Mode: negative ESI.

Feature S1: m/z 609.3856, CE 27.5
tall [above 50% of base peak]:
59.0138 [C2H3O2-]
medium [10-50%]:
489.3433 [C26H49O8- loss of C4H8O4]
short [below 10%]:
71.0139 [C3H3O2-], 85.0295, 113.0247 [C5H5O3-], 135.0451, 197.0454, 345.3011 [C20H41O4-], 490.3459, 507.3535 [C26H51O9- loss of C4H6O3]
Best ion formula, uncertain: C30H57O12-. Confidence 0.83.

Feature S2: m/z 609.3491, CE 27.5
tall [above 50% of base peak]:
59.0138 [C2H3O2-], 197.0455 [C9H9O5-], 505.3379 [C26H49O9- loss of C3H4O4]
medium [10-50%]:
71.0138 [C3H3O2-], 72.9931 [C2HO3-], 135.0453 [C8H7O2-], 179.0350 [C9H7O4-], 359.0981, 387.1656, 523.3489 [C26H51O10- loss of C3H2O3]
C29H53O13-; most likely C29H54O13 as [M-H]-. No structure assigned. Confidence 0.78.

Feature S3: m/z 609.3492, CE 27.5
tall [above 50% of base peak]:
59.0138 [C2H3O2-], 72.9931 [C2HO3-], 197.0455 [C9H9O5-], 359.0985, 505.3385 [C26H49O9- loss of C3H4O4]
medium [10-50%]:
71.0139 [C3H3O2-], 123.0453 [C7H7O2-], 135.0452 [C8H7O2-], 179.0350 [C9H7O4-], 523.3498 [C26H51O10- loss of C3H2O3]
C29H53O13-; most likely C29H54O13 as [M-H]-. No structure assigned. Confidence 0.78.

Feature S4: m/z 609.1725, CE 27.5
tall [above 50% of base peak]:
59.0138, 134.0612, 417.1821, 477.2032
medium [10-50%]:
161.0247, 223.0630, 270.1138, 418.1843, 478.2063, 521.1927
Fragments with one fitting formula: 59.0138 C2H3O2-. No formula scored well. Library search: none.

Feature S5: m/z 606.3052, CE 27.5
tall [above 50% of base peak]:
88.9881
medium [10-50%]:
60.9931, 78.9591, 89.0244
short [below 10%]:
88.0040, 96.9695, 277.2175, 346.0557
Formula candidates: C28H49NO11P- (score 0.90, explains 97%). If C28H49NO11P-: fragments: 346.0557 C9H17NO11P-, 277.2175 C18H29O2-, 89.0244 C3H5O3-, 88.9881 C2HO4-, 78.9591 O3P-, 60.9931 CHO3-. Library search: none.

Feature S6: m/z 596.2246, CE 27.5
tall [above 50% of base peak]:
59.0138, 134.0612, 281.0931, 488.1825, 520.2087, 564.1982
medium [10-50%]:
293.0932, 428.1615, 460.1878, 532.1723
Losses from the precursor: CH4O to 564.1982. Fragments with one fitting formula: 59.0138 C2H3O2-. No formula scored well. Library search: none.

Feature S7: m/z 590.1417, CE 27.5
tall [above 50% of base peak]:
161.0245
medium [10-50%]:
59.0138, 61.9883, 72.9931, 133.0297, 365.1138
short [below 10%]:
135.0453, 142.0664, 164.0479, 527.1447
Fragments with one fitting formula: 142.0664 C10H8N-, 72.9931 C2HO3-, 59.0138 C2H3O2-. No formula scored well. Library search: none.

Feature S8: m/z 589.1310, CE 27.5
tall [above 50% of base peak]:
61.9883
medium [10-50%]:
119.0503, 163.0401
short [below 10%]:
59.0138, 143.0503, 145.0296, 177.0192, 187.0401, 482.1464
Formula candidates: C26H25N2O14- (score 0.67, explains 100%). If C26H25N2O14-: peaks explained: 482.1464 C25H24NO9-, 187.0401 C11H7O3-, 163.0401 C9H7O3-, 145.0296 C9H5O2-, 143.0503 C10H7O-, 119.0503 C8H7O-. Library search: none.

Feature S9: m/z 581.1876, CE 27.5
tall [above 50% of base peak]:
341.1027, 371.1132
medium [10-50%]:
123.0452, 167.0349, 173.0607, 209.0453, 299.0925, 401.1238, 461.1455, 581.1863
[M-H]- of C27H34O14; best candidate, uncertain: O=C(CCc1ccccc1)c1c(O)c(C2OC(CO)C(O)C(O)C2O)c(O)c(C2OC(CO)C(O)C(O)C2O)c1O.

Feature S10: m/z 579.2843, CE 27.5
tall [above 50% of base peak]:
80.9652 [HO3S-], 579.2842 [C27H47O11S- (precursor)]
medium [10-50%]:
79.9573, 94.9809 [CH3O3S-], 164.9863 [C4H5O5S-], 225.0072 [C6H9O7S-]
short [below 10%]:
71.0138 [C3H3O2-], 78.9859 [CH3O2S-], 148.9913 [C4H5O4S-], 152.9861 [C3H5O5S-]
Probably SQMG 18:2, C27H48O11S, as [M-H]-. Confidence 0.85.

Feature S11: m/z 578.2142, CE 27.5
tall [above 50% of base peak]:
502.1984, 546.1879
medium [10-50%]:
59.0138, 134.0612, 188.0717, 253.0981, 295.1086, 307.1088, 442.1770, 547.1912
Losses from the precursor: CH4O to 546.1879. Fragments with one fitting formula: 59.0138 C2H3O2-. No formula scored well. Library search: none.

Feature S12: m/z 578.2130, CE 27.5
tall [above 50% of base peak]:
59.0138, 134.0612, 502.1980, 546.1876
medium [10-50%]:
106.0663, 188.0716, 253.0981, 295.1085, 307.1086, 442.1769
Losses from the precursor: CH4O to 546.1876. Fragments with one fitting formula: 134.0612 C8H8NO-, 106.0663 C7H8N-, 59.0138 C2H3O2-. No formula scored well. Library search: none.

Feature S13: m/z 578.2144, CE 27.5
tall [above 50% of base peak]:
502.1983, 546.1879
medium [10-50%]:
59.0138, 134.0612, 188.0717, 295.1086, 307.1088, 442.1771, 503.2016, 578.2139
Fragments with one fitting formula: 59.0138 C2H3O2-. No formula scored well. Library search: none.

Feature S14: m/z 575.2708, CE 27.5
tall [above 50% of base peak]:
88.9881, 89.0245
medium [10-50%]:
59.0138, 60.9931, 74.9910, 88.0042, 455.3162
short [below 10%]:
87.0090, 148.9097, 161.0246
Fragments with one fitting formula: 89.0245 C3H5O3-, 59.0138 C2H3O2-. No formula scored well. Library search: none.

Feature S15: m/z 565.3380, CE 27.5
tall [above 50% of base peak]:
59.0138 [C2H3O2-], 487.3065 [C29H43O6- loss of C2H6O3]
medium [10-50%]:
391.2493 [C23H35O5- loss of C8H14O4], 403.2486, 469.2961 [C29H41O5- loss of C2H8O4]
short [below 10%]:
135.0453 [C8H7O2-], 161.0244 [C9H5O3-], 163.0400 [C9H7O3-], 427.2877 [C27H39O4- loss of C4H10O5], 471.2743
Best ion formula, uncertain: C31H49O9-. Confidence 0.82.

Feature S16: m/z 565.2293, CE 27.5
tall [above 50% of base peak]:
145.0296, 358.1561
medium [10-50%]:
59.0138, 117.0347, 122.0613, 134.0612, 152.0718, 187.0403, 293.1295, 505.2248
Fragments with one fitting formula: 152.0718 C8H10NO2-, 122.0613 C7H8NO-, 59.0138 C2H3O2-. No formula scored well. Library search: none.

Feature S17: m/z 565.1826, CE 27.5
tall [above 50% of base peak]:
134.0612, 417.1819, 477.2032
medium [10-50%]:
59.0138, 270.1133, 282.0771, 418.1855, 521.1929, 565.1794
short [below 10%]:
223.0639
Losses from the precursor: CO2 to 521.1929. Fragments with one fitting formula: 59.0138 C2H3O2-. No formula scored well. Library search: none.

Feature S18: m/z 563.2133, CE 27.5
tall [above 50% of base peak]:
387.1657
medium [10-50%]:
59.0138 [C2H3O2-], 134.0374 [C8H6O2-•], 160.0166, 161.0244 [C9H5O3-], 175.0399 [C10H7O3-], 193.0504 [C10H9O4-], 563.2130 [C28H35O12- (precursor)]
short [below 10%]:
71.0139 [C3H3O2-], 207.1024 [C12H15O3-]
Ion formula C28H35O12-; adduct and structure open. Likely class: Fatty Acyls. Confidence 1.00.

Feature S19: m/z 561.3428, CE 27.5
tall [above 50% of base peak]:
501.3223 [C30H45O6- loss of C2H4O2]
medium [10-50%]:
59.0138 [C2H3O2-], 502.3260
short [below 10%]:
61.9882, 87.0088 [C3H3O3-], 135.0452, 161.0242, 453.3012 [C29H41O4- loss of C3H8O4]
Best ion formula, uncertain: C32H49O8-. Confidence 0.85.

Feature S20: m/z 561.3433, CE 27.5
tall [above 50% of base peak]:
59.0138 [C2H3O2-]
short [below 10%]:
78.9590, 152.9960
C32H49O8-; most likely C32H50O8 as [M-H]-. No structure assigned. Confidence 0.86.
Ranked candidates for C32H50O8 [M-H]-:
- Hemslecin A, CC(=O)OC(C)(C)CCC(=O)C(C)(O)C1C(O)CC2(C)C3CC=C4C(CC(O)C(O)C4(C)C)C3(C)C(=O)CC12C (0.22)
- other (0.78)

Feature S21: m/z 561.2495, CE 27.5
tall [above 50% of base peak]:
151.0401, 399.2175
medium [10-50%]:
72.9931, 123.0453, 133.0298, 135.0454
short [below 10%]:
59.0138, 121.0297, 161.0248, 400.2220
Formula candidates: C33H37O8- (score 0.90, explains 92%); C25H41N2O10S- (score 0.08, explains 97%). If right, neutral C33H38O8, [M-H]-. If C33H37O8-: fragment formulas: 399.2175 C24H31O5-, 161.0248 C9H5O3-, 151.0401 C8H7O3-, 135.0454 C8H7O2-, 133.0298 C8H5O2-, 123.0453 C7H7O2-, 121.0297 C7H5O2-, 72.9931 C2HO3-, 59.0138 C2H3O2-. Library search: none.

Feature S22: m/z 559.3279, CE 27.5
tall [above 50% of base peak]:
59.0138 [C2H3O2-], 559.3276 [C32H47O8- (precursor)]
medium [10-50%]:
437.3059 [C29H41O3- loss of C3H6O5], 515.2864
short [below 10%]:
71.0139 [C3H3O2-], 73.0295 [C3H5O2-], 101.0243 [C4H5O3-], 435.2925 [C29H39O3- loss of C3H8O5], 455.3185 [C29H43O4- loss of C3H4O4], 469.2953
C32H47O8-; most likely C32H48O8 as [M-H]-. No structure assigned. Confidence 0.85.

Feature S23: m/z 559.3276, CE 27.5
tall [above 50% of base peak]:
59.0138 [C2H3O2-]
short [below 10%]:
161.0248, 441.2999, 455.3139
C32H47O8-; most likely C32H48O8 as [M-H]-. No structure assigned. Confidence 0.74.

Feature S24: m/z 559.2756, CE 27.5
tall [above 50% of base peak]:
59.0138 [C2H3O2-], 161.0244 [C9H5O3-], 515.2856
medium [10-50%]:
61.9883, 71.0138 [C3H3O2-], 133.0296 [C8H5O2-], 223.1703 [C14H23O2-], 313.0713, 473.2766 [C24H41O9- loss of C3H2O3], 499.3069
Best ion formula, uncertain: C27H43O12-. Confidence 0.80.

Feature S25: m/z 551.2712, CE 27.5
tall [above 50% of base peak]:
59.0138 [C2H3O2-], 507.2802
medium [10-50%]:
71.0138 [C3H3O2-], 101.0246 [C4H5O3-], 135.0454 [C8H7O2-], 145.0295 [C9H5O2-], 353.0666, 508.2838
short [below 10%]:
119.0502 [C8H7O-], 161.0244 [C9H5O3-]
C25H43O13-; most likely C25H44O13 as [M-H]-. No structure assigned. Confidence 0.82.

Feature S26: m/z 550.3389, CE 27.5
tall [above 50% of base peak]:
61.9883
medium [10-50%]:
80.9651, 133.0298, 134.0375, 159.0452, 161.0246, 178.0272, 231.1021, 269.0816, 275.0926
No formula scored well. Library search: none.

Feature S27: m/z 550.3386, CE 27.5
tall [above 50% of base peak]:
61.9883
medium [10-50%]:
59.0137 [C2H3O2-], 80.9651, 487.3437
short [below 10%]:
71.0139 [C3H3O2-], 79.9576, 96.9602, 164.9861, 225.0071, 277.2163
Best ion formula, uncertain: C30H48NO8-. Confidence 0.81.

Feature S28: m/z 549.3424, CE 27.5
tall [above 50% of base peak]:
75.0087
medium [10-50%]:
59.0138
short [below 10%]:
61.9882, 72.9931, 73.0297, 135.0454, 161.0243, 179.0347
Fragments with one fitting formula: 75.0087 C2H3O3-, 59.0138 C2H3O2-. No formula scored well. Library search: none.

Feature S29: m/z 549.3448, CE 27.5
tall [above 50% of base peak]:
59.0138 [C2H3O2-]
medium [10-50%]:
269.1391 [C14H21O5-]
short [below 10%]:
73.0295, 101.0245, 117.0558, 119.0502 [C8H7O-], 161.0245, 163.0400 [C9H7O3-], 209.1179 [C12H17O3-], 489.3232
Best ion formula, uncertain: C31H49O8-. Confidence 0.62.

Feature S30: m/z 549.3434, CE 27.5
tall [above 50% of base peak]:
59.0138 [C2H3O2-]
short [below 10%]:
137.0246, 419.2435, 471.3116 [C29H43O5- loss of C2H6O3]
Best ion formula, uncertain: C31H49O8-. Confidence 0.62.

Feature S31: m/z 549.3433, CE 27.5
tall [above 50% of base peak]:
59.0138 [C2H3O2-], 161.0245 [C9H5O3-]
medium [10-50%]:
133.0296 [C8H5O2-], 387.1659
short [below 10%]:
71.0139 [C3H3O2-], 89.0245 [C3H5O3-], 101.0244 [C4H5O3-], 135.0453 [C8H7O2-], 207.1027 [C12H15O3-], 388.1695
Best ion formula, uncertain: C31H49O8-. Confidence 0.65.

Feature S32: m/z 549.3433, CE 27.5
tall [above 50% of base peak]:
59.0138 [C2H3O2-]
medium [10-50%]:
133.0296 [C8H5O2-], 161.0244 [C9H5O3-], 387.1658
short [below 10%]:
71.0138 [C3H3O2-], 89.0244 [C3H5O3-], 101.0244 [C4H5O3-], 135.0453, 207.1026, 388.1686
Best ion formula, uncertain: C31H49O8-. Confidence 0.65.

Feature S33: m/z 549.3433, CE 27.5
tall [above 50% of base peak]:
59.0138 [C2H3O2-]
medium [10-50%]:
489.3337
short [below 10%]:
71.0138, 85.0295, 93.0345, 101.0243, 113.0247, 137.0245 [C7H5O3-], 345.3004, 507.3541
Best ion formula, uncertain: C31H49O8-. Confidence 0.62.

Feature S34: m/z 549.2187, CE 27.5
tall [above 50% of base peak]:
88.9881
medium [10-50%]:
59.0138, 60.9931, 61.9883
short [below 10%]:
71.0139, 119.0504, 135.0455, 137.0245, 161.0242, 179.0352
Fragments with one fitting formula: 71.0139 C3H3O2-, 59.0138 C2H3O2-. No formula scored well. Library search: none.

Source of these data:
Source given for the study: Perilla frutescens
MS platform: Q Exactive
Study: Reference metabolome of Perilla frutescens, several tissues, redundant spectra removed
